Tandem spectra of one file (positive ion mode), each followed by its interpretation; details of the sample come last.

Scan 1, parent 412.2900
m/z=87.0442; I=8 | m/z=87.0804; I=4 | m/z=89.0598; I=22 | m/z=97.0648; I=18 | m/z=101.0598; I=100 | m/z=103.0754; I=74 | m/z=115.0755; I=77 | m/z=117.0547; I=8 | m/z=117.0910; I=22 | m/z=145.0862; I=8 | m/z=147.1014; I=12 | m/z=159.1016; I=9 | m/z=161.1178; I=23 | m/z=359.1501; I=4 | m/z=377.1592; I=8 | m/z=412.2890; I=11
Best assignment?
Ion C19H42NO8+, likely [M+NH4]+ of C19H38O8; structure open. Estimated probability 0.82. Retention 5.8 min.
Fragment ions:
- 87.0442 C4H7O2+
- 87.0804 C5H11O+
- 89.0598 C4H9O2+
- 97.0648 C6H9O+
- 101.0598 C5H9O2+
- 103.0754 C5H11O2+
- 115.0755 C6H11O2+
- 117.0547 C5H9O3+
- 117.0910 C6H13O2+
- 145.0862 C7H13O3+
- 147.1014 C7H15O3+
- 159.1016 C8H15O3+
- 161.1178 C8H17O3+
- 412.2890 precursor

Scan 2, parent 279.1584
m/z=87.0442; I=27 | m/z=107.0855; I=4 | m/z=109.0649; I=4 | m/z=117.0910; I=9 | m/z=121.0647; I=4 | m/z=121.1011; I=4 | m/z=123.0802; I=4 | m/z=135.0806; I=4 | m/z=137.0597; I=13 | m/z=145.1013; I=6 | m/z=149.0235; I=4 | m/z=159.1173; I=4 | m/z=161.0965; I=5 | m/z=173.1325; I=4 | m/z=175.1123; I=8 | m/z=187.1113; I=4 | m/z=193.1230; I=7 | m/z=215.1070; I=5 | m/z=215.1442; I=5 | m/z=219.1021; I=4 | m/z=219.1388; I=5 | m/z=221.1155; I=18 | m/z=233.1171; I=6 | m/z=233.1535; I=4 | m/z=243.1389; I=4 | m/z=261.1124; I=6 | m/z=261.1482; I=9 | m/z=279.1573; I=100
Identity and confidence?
Losses from the precursor: H2O to 261.1482, CH2O2 to 233.1535, C2H6O to 233.1171. Small ions: 173.1325 C13H17+, 159.1173 C12H15+, 145.1013 C11H13+, 135.0806 C9H11O+, 123.0802 C8H11O+, 121.1011 C9H13+, 121.0647 C8H9O+, 117.0910 C6H13O2+, 109.0649 C7H9O+, 107.0855 C8H11+, 87.0442 C4H7O2+. Retention 5.8 min.

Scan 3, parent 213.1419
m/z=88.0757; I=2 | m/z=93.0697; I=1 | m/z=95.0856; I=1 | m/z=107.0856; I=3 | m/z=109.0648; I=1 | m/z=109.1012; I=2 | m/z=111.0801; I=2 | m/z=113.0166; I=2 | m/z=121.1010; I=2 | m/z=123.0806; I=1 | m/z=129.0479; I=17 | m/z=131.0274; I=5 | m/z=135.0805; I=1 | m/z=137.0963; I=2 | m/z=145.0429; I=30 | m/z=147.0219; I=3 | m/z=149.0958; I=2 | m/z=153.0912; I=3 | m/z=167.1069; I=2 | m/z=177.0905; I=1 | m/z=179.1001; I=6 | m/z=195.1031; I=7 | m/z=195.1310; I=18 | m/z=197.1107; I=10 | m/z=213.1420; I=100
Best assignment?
Losses from the precursor: H2O to 195.1310. Small ions: 121.1010 C9H13+, 109.1012 C8H13+, 107.0856 C8H11+. Retention 5.8 min.

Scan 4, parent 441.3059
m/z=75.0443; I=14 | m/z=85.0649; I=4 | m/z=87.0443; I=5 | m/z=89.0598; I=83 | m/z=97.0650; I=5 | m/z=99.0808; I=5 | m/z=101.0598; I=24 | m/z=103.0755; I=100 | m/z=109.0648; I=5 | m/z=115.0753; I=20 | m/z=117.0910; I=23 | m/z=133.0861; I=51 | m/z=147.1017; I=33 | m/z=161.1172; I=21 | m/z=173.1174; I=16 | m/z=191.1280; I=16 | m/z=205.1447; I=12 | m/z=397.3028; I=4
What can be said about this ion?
Ion C21H45O9+, likely [M+H]+ of C21H44O9; structure open. Estimated probability 0.87. Retention 5.9 min.
Fragment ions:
- 75.0443 C3H7O2+
- 85.0649 C5H9O+
- 87.0443 C4H7O2+
- 89.0598 C4H9O2+
- 97.0650 C6H9O+
- 99.0808 C6H11O+
- 101.0598 C5H9O2+
- 103.0755 C5H11O2+
- 109.0648 C7H9O+
- 115.0753 C6H11O2+
- 117.0910 C6H13O2+
- 133.0861 C6H13O3+
- 147.1017 C7H15O3+
- 161.1172 C8H17O3+
- 173.1174 C9H17O3+
- 191.1280 C9H19O4+

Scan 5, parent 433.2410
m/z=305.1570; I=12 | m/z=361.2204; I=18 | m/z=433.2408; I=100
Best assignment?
Tentative composition C19H38NaO9+. Estimated probability 0.57. Retention 5.9 min.
Fragment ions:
- 305.1570 C12H26NaO7+
- 361.2204 C16H34NaO7+ loss of C3H4O2
- 433.2408 precursor

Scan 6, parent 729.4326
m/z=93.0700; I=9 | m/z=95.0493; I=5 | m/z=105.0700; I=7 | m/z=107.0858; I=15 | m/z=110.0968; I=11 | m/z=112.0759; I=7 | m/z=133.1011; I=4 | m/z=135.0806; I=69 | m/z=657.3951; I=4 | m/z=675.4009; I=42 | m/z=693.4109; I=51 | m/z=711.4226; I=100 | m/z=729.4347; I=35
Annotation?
Ion C40H61N2O10+, likely [M+H]+ of C40H60N2O10; structure open. Estimated probability 0.75. Retention 5.9 min.
Fragment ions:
- 93.0700 C7H9+
- 95.0493 C6H7O+
- 105.0700 C8H9+
- 107.0858 C8H11+
- 110.0968 C7H12N+
- 112.0759 C6H10NO+
- 133.1011 C10H13+
- 135.0806 C9H11O+
- 675.4009 C40H55N2O7+ loss of 3 H2O
- 693.4109 C40H57N2O8+ loss of 2 H2O
- 711.4226 C40H59N2O9+ loss of H2O
- 729.4347 precursor

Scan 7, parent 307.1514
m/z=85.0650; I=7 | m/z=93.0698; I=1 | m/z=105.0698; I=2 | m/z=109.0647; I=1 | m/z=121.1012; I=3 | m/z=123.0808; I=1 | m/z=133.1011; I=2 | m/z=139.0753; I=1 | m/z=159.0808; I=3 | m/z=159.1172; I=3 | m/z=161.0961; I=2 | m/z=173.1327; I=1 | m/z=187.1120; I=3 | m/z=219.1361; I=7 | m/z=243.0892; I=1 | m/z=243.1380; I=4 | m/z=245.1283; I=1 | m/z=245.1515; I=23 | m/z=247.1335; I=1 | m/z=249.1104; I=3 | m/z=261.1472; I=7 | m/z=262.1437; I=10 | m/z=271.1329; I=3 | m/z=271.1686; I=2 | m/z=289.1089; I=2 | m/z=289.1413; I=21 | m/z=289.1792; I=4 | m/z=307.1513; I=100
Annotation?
Ion C15H24NaO5+, likely [M+Na]+ of C15H24O5; structure open. Estimated probability 0.76. Retention 5.9 min.
Fragment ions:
- 85.0650 C5H9O+
- 93.0698 C7H9+
- 105.0698 C8H9+
- 109.0647 C7H9O+
- 121.1012 C9H13+
- 123.0808 C8H11O+
- 133.1011 C10H13+
- 139.0753 C8H11O2+
- 159.0808 C11H11O+
- 159.1172 C12H15+
- 161.0961 C11H13O+
- 173.1327 C13H17+
- 187.1120 C13H15O+
- 219.1361 C12H20NaO2+ loss of C3H4O3
- 245.1515 C14H22NaO2+ loss of CH2O3
- 247.1335 C15H19O3+ loss of H5NaO2
- 249.1104 C12H18NaO4+ loss of C3H6O
- 261.1472 C14H22NaO3+ loss of CH2O2
- 289.1413 C15H22NaO4+ loss of H2O
- 307.1513 precursor

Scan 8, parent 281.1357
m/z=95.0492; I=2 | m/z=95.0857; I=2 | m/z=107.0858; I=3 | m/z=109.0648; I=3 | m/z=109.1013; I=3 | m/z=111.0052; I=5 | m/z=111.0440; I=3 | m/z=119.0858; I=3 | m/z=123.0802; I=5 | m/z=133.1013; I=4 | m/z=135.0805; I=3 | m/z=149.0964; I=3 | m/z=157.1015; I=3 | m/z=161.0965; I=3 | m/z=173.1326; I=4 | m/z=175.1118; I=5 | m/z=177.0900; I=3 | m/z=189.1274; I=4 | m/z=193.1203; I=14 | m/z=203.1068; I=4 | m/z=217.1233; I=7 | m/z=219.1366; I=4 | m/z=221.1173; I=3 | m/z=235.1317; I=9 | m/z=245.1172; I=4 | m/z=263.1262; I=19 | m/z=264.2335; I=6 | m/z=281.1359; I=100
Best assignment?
Tentative composition C13H22NaO5+. A better scan would help confirm this. Estimated probability 0.82. Retention 5.9 min.
Fragment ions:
- 95.0492 C6H7O+
- 95.0857 C7H11+
- 107.0858 C8H11+
- 109.0648 C7H9O+
- 109.1013 C8H13+
- 111.0052 C3H4NaO3+
- 111.0440 C6H7O2+
- 119.0858 C9H11+
- 123.0802 C8H11O+
- 133.1013 C10H13+
- 135.0805 C9H11O+
- 149.0964 C10H13O+
- 157.1015 C12H13+
- 161.0965 C11H13O+
- 175.1118 C12H15O+
- 189.1274 C13H17O+ loss of H5NaO4
- 193.1203 C10H18NaO2+ loss of C3H4O3
- 203.1068 C13H15O2+ loss of H7NaO3
- 219.1366 C12H20NaO2+ loss of CH2O3
- 221.1173 C13H17O3+ loss of H5NaO2
- 235.1317 C12H20NaO3+ loss of CH2O2
- 263.1262 C13H20NaO4+ loss of H2O
- 281.1359 precursor

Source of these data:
Source: Pseudo-nitzschia subpacifica
Instrument: Q-Exactive
Study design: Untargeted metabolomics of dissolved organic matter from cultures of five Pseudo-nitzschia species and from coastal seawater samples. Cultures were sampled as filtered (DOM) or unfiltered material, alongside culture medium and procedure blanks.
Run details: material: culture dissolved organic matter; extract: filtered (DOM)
Data set: Pseudonitzschia Metabolomes
